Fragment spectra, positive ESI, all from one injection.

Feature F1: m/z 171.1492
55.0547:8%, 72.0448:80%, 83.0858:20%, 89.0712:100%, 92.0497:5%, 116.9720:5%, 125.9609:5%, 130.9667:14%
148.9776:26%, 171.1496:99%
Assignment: Tentatively 3-Cyclohexyl-1,1-dimethylurea, CN(C)C(=O)NC1CCCCC1 (C9H18N2O, [M+H]+). (p = 0.58). RT = 6.9 min.
Candidates for C9H18N2O [M+H]+, with the chance of each: 3-Cyclohexyl-1,1-dimethylurea, CN(C)C(=O)NC1CCCCC1, p=58% | something else, p=42%
Fragment ions: 55.0547: C4H7+ | 72.0448: C3H6NO+ loss of C6H13N | 83.0858: C6H11+ loss of C3H8N2O | 89.0712: C3H9N2O+ loss of C6H10 | 92.0497: C6H6N+ loss of C3H13NO | 171.1496: C9H19N2O+ (precursor)

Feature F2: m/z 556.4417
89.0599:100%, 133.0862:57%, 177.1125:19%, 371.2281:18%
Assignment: [M+NH4]+ of C28H58O9; probably Octaethylene glycol monododecyl ether, CCCCCCCCCCCCOCCOCCOCCOCCOCCOCCOCCOCCO or a near isomer. (p = 0.74). RT = 6.9 min.
Candidates for C28H58O9 [M+NH4]+, with the chance of each: Octaethylene glycol monododecyl ether, CCCCCCCCCCCCOCCOCCOCCOCCOCCOCCOCCOCCO, p=74% | something else, p=26%
Fragment ions: 89.0599: C4H9O2+ | 133.0862: C6H13O3+ | 177.1125: C8H17O4+ | 371.2281: C16H35O9+

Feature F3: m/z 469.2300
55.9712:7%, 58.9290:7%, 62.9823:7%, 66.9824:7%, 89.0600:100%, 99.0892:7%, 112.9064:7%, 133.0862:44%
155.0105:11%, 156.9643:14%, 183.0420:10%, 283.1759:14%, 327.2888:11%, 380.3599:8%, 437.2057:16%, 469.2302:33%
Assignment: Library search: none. Formula: undetermined. Low-mass fragments fit 133.0862 C6H13O3+, 89.0600 C4H9O2+. RT = 7.1 min

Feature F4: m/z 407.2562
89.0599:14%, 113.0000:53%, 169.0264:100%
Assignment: C20H40O6P+; most likely C20H39O6P as [M+H]+. No structure assigned. (p = 0.80). RT = 6.9 min.
Candidates, with the chance of each: CCCCCCCCCCCCCCCC(=O)OCC1COP(=O)(OC)O1 as [M+H]+ (in silico), p=16% | CCCCCCCCCCCCCCCC(=O)OCC(O)COP(=O)(O)OC as [M+H-H2O]+, p=9% | something else, p=75%
Fragment ions: 89.0599: C4H9O2+ | 113.0000: CH6O4P+ | 169.0264: C4H10O5P+

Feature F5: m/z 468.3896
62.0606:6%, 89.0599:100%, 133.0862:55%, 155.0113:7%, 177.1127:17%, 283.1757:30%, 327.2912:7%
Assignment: C24H54NO7+; most likely C24H50O7 as [M+NH4]+. No structure assigned. (p = 0.89). RT = 6.9 min.
Candidates for C24H50O7 [M+NH4]+, with the chance of each: Hexaethylene glycol monododecyl ether, CCCCCCCCCCCCOCCOCCOCCOCCOCCOCCO, p=15% | CCCCCCCCCCC(C)OCCOCCOCCOCCOCCOCCO (in silico), p=5% | CCCCCCCC(CCCC)OCCOCCOCCOCCOCCOCCO, p=4% | something else, p=76%
Fragment ions: 283.1757: C12H27O7+

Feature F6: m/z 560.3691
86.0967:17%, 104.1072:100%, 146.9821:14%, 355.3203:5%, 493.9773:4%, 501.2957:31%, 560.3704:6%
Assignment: Likely the lipid LPC 19:0 (C27H56NO7P, [M+Na]+). (p = 0.89). RT = 7.1 min.
Fragment ions: 86.0967: C5H12N+ | 104.1072: C5H14NO+ | 146.9821: C2H5NaO4P+ | 355.3203: C22H43O3+ | 501.2957: C24H47NaO7P+ loss of C3H9N | 560.3704: C27H56NNaO7P+ (precursor)

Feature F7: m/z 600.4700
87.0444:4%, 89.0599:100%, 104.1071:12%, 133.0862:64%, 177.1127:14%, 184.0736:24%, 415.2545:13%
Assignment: [M+NH4]+ of C30H62O10; probably Polidocanol, CCCCCCCCCCCCOCCOCCOCCOCCOCCOCCOCCOCCOCCO or a near isomer. Class: Organooxygen compounds. (p = 0.86). RT = 6.8 min.
Candidates for C30H62O10 [M+NH4]+, with the chance of each: Polidocanol, CCCCCCCCCCCCOCCOCCOCCOCCOCCOCCOCCOCCOCCO, p=86% | something else, p=14%
Fragment ions: 87.0444: C4H7O2+ | 89.0599: C4H9O2+ | 133.0862: C6H13O3+ | 177.1127: C8H17O4+ | 184.0736: C9H12O4+• | 415.2545: C18H39O10+

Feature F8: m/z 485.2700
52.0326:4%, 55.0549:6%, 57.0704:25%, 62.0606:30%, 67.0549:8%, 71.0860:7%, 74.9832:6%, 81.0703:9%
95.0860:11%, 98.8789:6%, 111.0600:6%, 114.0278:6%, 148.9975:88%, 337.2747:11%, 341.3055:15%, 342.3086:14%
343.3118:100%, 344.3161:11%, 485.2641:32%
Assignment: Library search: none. Formula: undetermined. Low-mass fragments fit 95.0860 C7H11+, 81.0703 C6H9+, 71.0860 C5H11+, 67.0549 C5H7+, 62.0606 C2H8NO+, 57.0704 C4H9+, 55.0549 C4H7+. RT = 7.0 min

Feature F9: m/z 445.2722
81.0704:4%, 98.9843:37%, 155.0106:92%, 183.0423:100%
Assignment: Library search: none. Tentative formulas, best first: C23H42O6P+ (score 0.72, explains 100%); C28H38NaO3+ (score 0.10, explains 100%); C25H42KO4+ (score 0.09, explains 100%). Top candidate: [M+H]+ of C23H41O6P. Under C23H42O6P+: main product ions: 183.0423 C5H12O5P+, 155.0106 C3H8O5P+, 98.9843 H4O4P+, 81.0704 C6H9+. RT = 6.9 min

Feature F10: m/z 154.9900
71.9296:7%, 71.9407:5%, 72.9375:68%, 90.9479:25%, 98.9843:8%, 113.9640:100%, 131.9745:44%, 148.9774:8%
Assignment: Reads as inorganic or metal-containing ion. (p = 0.80). RT = 7.0 min

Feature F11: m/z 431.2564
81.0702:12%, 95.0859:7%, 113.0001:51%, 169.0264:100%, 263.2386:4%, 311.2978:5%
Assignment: Tentative composition C22H40O6P+. This ion alone may not settle the call. (p = 0.63). RT = 7.1 min.
Fragment ions: 81.0702: C6H9+ | 95.0859: C7H11+ | 113.0001: CH6O4P+ | 169.0264: C4H10O5P+

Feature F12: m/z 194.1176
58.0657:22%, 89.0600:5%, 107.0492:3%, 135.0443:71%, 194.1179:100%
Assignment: Tentatively (4-carboxyphenyl)methyl-trimethylazanium, C[N+](C)(C)Cc1ccc(C(=O)O)cc1 (C11H16NO2, [M]+). (p = 0.57). RT = 6.9 min.
Candidates for C11H16NO2 [M]+, with the chance of each: (4-carboxyphenyl)methyl-trimethylazanium, C[N+](C)(C)Cc1ccc(C(=O)O)cc1, p=57% | (3-carboxyphenyl)methyl-trimethylazanium, C[N+](C)(C)Cc1cccc(C(=O)O)c1, p=6% | something else, p=37%
Fragment ions: 58.0657: C3H8N+ | 107.0492: C7H7O+ loss of C4H9NO | 135.0443: C8H7O2+ loss of C3H9N | 194.1179: C11H16NO2+ (precursor)

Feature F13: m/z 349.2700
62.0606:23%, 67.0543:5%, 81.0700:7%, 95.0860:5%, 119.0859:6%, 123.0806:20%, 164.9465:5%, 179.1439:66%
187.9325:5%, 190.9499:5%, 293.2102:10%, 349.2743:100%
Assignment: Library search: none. Tentative formulas, best first: C17H37N2O5+ (score 0.26, explains 73%). Low-mass fragments fit 123.0806 C8H11O+, 119.0859 C9H11+, 95.0860 C7H11+, 81.0700 C6H9+, 67.0543 C5H7+, 62.0606 C2H8NO+. RT = 6.9 min

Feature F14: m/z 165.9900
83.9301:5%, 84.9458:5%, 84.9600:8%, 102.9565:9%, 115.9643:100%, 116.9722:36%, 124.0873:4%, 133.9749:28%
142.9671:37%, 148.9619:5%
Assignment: Reads as inorganic or metal-containing ion. (p = 0.80). RT = 7.1 min

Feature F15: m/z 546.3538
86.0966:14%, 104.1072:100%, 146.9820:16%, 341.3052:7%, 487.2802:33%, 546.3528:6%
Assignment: C26H54NNaO7P+; most likely C26H54NO7P as [M+Na]+. No structure assigned. (p = 0.98). RT = 7.1 min.
Fragment ions: 86.0966: C5H12N+ | 104.1072: C5H14NO+ | 146.9820: C2H5NaO4P+ | 341.3052: C21H41O3+ | 487.2802: C23H45NaO7P+ loss of C3H9N | 546.3528: C26H54NNaO7P+ (precursor)

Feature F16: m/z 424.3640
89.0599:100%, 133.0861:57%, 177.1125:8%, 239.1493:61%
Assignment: [M+NH4]+ of C22H46O6; probably Laureth-5, CCCCCCCCCCCCOCCOCCOCCOCCOCCO or a near isomer. Class: Organooxygen compounds. (p = 0.77). RT = 6.9 min.
Candidates for C22H46O6 [M+NH4]+, with the chance of each: Laureth-5, CCCCCCCCCCCCOCCOCCOCCOCCOCCO, p=48% | CCCCCCCCCCC(C)OCCOCCOCCOCCOCCO, p=17% | CCCCCCCCCC(CC)OCCOCCOCCOCCOCCO, p=9% | CCCCCCCC(CCCC)OCCOCCOCCOCCOCCO, p=4% | something else, p=22%
Fragment ions: 239.1493: C10H23O6+

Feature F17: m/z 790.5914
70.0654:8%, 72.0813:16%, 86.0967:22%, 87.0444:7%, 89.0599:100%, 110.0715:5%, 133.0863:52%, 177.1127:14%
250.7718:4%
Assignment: Tentative composition C39H84NO14+. (p = 0.58). RT = 7.1 min.
Fragment ions: 87.0444: C4H7O2+ | 89.0599: C4H9O2+ | 133.0863: C6H13O3+ | 177.1127: C8H17O4+

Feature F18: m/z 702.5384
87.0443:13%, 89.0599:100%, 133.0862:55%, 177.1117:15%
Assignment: Tentative composition C35H76NO12+. (p = 0.58). RT = 7.1 min.
Candidates for C35H72O12 [M+NH4]+, with the chance of each: CCCCCCCCCCCCCOCCOCCOCCOCCOCCOCCOCCOCCOCCOCCOCCO, p=41% | something else, p=59%
Fragment ions: 87.0443: C4H7O2+ | 89.0599: C4H9O2+ | 133.0862: C6H13O3+ | 177.1117: C8H17O4+

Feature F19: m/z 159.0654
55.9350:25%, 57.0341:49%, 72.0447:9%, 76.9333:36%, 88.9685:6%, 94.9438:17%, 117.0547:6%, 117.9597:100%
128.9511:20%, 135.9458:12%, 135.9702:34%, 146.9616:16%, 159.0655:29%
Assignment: C7H11O4+; most likely C7H10O4 as [M+H]+. No structure assigned. RT = 6.9 min

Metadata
Organism: Mus musculus
Mass spectrometer: Q Exactive
Extract: methanol-water (1:1)
Method: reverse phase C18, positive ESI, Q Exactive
Data set: ABX 3D Mouse Plates 1-16
Tags: 3DMouse
MassIVE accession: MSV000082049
